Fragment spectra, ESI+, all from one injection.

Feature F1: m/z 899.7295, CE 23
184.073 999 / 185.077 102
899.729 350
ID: Tentatively the lipid PC 44:2 (C52H100NO8P, [M+H]+). The selected precursor is its M+1 isotope peak. RT = 9.5 min

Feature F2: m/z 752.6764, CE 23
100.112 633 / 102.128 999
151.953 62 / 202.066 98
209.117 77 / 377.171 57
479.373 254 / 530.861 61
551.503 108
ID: Tentative composition C46H90NO6+. RT = 9.0 min.
Annotated peaks: m/z 209.117 C12H17O3+; m/z 551.503 C35H67O4+

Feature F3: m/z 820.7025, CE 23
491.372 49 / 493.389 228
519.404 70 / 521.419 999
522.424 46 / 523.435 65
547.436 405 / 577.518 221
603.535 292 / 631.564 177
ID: Tentative composition C50H94NO7+. RT = 9.2 min.
Annotated peaks: m/z 491.372 C30H51O5+; m/z 493.389 C30H53O5+; m/z 519.404 C32H55O5+; m/z 521.419 C32H57O5+; m/z 523.435 C32H59O5+; m/z 547.436 C34H59O5+; m/z 577.518 C37H69O4+; m/z 603.535 C39H71O4+; m/z 631.564 C41H75O4+

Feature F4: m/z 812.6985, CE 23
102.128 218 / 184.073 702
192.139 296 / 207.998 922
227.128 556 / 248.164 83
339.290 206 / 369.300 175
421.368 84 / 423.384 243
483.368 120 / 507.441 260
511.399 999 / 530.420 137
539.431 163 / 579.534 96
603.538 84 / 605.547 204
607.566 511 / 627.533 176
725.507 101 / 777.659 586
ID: Precursor loses H2O + NH3 to 777.659. RT = 9.2 min

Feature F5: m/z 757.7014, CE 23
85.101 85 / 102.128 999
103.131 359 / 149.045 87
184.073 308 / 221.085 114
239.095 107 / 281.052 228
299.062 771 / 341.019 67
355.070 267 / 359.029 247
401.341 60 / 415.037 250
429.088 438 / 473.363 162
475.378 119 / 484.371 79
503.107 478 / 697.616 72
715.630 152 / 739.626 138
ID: No annotation. RT = 9.0 min

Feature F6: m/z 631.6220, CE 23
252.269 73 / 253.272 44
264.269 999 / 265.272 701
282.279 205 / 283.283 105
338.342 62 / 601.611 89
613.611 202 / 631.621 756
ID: Tentatively the lipid Cer 42:2;O2 (C42H81NO3, [M+H-H2O]+). The selected precursor is its M+1 isotope peak. RT = 8.9 min

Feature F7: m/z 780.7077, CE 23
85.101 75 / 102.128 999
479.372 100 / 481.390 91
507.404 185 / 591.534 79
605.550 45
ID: No confident match or formula. The spectrum may be mixed. RT = 9.2 min

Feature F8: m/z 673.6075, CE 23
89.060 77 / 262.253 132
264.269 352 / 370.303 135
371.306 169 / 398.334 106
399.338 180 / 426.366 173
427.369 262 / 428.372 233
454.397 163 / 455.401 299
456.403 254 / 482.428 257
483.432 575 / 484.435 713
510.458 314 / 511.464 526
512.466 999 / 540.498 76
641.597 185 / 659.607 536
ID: Tentative composition C39H81N2O6+. This ion alone may not settle the call. RT = 9.0 min

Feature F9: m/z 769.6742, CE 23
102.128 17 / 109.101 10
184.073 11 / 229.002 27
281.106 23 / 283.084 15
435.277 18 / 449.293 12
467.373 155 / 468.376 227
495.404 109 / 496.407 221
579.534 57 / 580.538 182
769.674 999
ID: Ion formula C46H90NO7+; adduct and structure open. The selected precursor is its M+1 isotope peak. RT = 9.1 min

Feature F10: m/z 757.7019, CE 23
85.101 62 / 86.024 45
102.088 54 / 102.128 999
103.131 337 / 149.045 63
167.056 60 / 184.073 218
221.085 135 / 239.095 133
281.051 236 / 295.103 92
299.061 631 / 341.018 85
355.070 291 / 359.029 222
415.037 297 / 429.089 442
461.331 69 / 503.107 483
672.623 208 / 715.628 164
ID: No annotation. RT = 9.3 min

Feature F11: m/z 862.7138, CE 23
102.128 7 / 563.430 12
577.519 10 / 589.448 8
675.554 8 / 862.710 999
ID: Tentatively the lipid HexCer 44:1;O2 (C50H97NO8, [M+Na]+). This ion alone may not settle the call. RT = 9.1 min.
Annotated peaks: m/z 102.128 C6H16N+; m/z 563.430 C32H60NaO6+; m/z 577.519 C37H69O4+; m/z 675.554 C40H76NaO6+; m/z 862.710 precursor

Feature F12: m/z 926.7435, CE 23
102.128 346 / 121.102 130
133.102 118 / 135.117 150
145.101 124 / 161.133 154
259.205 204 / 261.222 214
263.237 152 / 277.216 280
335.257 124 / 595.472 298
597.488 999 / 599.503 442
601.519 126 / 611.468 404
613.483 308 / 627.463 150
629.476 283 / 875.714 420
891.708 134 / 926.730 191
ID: Tentative composition C57H100NO8+. RT = 9.2 min.
Annotated peaks: m/z 121.102 C9H13+; m/z 133.102 C10H13+; m/z 135.117 C10H15+; m/z 145.101 C11H13+; m/z 161.133 C12H17+; m/z 259.205 C18H27O+; m/z 261.222 C18H29O+; m/z 263.237 C18H31O+; m/z 277.216 C18H29O2+; m/z 335.257 C21H35O3+; m/z 595.472 C39H63O4+; m/z 597.488 C39H65O4+; m/z 599.503 C39H67O4+; m/z 601.519 C39H69O4+; m/z 611.468 C39H63O5+; m/z 613.483 C39H65O5+; m/z 627.463 C39H63O6+; m/z 629.476 C39H65O6+; m/z 891.708 C57H95O7+ loss of H2O + NH3

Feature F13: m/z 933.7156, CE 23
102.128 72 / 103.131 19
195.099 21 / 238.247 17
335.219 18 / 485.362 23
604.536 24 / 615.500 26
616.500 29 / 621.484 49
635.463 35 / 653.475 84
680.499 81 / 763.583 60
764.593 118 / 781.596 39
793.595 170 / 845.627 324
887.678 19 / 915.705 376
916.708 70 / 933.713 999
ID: Tentative composition C57H98NaO8+. RT = 9.5 min.
Annotated peaks: m/z 195.099 C9H16NaO3+; m/z 335.219 C18H32NaO4+; m/z 485.362 C31H49O4+; m/z 615.500 C39H67O5+; m/z 621.484 C39H66NaO4+; m/z 635.463 C39H64NaO5+; m/z 653.475 C39H66NaO6+; m/z 763.583 C47H80NaO6+; m/z 793.595 C48H82NaO7+; m/z 845.627 C52H86NaO7+ loss of C5H12O; m/z 915.705 C57H96NaO7+ loss of H2O; m/z 933.713 precursor

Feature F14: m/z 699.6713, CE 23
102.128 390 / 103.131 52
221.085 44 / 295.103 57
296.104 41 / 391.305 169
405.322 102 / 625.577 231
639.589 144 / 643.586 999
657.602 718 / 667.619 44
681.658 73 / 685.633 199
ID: Tentative composition C43H88NO5+. The selected precursor is its M+1 isotope peak. RT = 8.9 min

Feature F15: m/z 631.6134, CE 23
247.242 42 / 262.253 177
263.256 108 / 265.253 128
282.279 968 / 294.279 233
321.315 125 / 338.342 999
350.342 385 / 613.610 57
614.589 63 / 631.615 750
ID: Formula candidates: C41H79N2O2+ (score 0.89, explains 88%). If right, neutral C41H78N2O2, [M+H]+. If C41H79N2O2+: peaks explained: 350.342 C23H44NO+, 338.342 C22H44NO+, 321.315 C22H41O+, 294.279 C19H36NO+, 282.279 C18H36NO+, 265.253 C18H33O+, 262.253 C18H32N+, 247.242 C18H31+. RT = 9.1 min

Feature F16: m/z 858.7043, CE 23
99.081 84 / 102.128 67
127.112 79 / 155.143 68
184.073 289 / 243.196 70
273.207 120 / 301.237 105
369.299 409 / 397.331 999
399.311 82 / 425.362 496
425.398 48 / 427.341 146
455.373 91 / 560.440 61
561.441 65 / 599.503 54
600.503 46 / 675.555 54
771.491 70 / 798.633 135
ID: No annotation. RT = 9.0 min

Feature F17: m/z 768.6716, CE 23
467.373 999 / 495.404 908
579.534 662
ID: Tentative composition C46H90NO7+. RT = 9.1 min.
Annotated peaks: m/z 467.373 C28H51O5+; m/z 495.404 C30H55O5+; m/z 579.534 C37H71O4+

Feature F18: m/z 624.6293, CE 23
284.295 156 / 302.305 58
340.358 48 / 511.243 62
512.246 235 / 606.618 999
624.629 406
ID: C40H82NO3+; most likely C40H81NO3 as [M+H]+. No structure assigned. Likely class: Sphingolipids. A better scan would help confirm this. RT = 9.0 min.
Annotated peaks: m/z 284.295 C18H38NO+; m/z 302.305 C18H40NO2+; m/z 340.358 C22H46NO+; m/z 606.618 C40H80NO2+ loss of H2O; m/z 624.629 precursor

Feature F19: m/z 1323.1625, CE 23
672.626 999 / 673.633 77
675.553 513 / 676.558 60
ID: Tentative composition C80H156NO12+. This ion alone may not settle the call. Some main peaks are unassigned, so the spectrum may be mixed. RT = 9.3 min

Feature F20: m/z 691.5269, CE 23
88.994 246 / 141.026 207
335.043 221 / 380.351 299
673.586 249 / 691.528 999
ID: Tentative composition C40H76KO6+. This ion alone may not settle the call. RT = 9.0 min

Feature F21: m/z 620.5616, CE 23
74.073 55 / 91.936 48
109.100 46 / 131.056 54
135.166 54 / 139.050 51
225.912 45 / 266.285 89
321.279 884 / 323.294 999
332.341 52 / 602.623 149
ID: Tentative composition C39H74NO4+. This ion alone may not settle the call. RT = 9.2 min.
Annotated peaks: m/z 109.100 C8H13+; m/z 321.279 C21H37O2+; m/z 323.294 C21H39O2+

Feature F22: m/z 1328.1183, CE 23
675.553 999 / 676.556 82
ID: Ion formula C80H152NaO12+; adduct and structure open. This ion alone may not settle the call. Some main peaks are unassigned, so the spectrum may be mixed. RT = 9.3 min

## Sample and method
Sample origin: Homo sapiens
MS platform: Thermo Orbitrap Exploris 240
Material: cultured fibroblast cells
Strain: HFF-hTERT fibroblasts
Treatment: HCMV infection (TB40/E-GFP)
Time: 72 hours post infection
Sample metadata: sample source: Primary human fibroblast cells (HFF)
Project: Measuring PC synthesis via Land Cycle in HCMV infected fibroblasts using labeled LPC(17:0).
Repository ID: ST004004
